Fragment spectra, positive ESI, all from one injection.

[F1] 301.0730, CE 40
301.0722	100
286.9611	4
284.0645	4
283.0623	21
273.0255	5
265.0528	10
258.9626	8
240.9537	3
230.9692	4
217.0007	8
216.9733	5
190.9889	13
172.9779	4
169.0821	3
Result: Mass differences fit H2O to 283.0623, 2 H2O to 265.0528. The spectrum may be mixed. It comes off at 1.2 min.

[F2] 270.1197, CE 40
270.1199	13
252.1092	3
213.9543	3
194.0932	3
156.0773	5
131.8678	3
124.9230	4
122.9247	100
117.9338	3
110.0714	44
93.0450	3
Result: Small ions: 156.0773 C6H10N3O2+, 110.0714 C5H8N3+. The spectrum may be mixed. It comes off at 1.2 min.

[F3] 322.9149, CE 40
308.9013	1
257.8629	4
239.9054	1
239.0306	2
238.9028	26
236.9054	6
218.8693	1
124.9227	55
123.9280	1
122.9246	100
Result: Reads as inorganic or metal-containing ion. (p = 0.65) The spectrum may be mixed. It comes off at 1.2 min.

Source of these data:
Source: Triticum aestivum
MS platform: Thermo Q Exactive HF-X Orbitrap
This injection: strain: Zhoumai 22; extract: 80% methanol; material: grain; method: positive polarity, C18; chromatography: Reversed phase; Thermo Hypersil GOLD C18 (100 x 2.1mm, 1.9um); sample source: wheat grains
Data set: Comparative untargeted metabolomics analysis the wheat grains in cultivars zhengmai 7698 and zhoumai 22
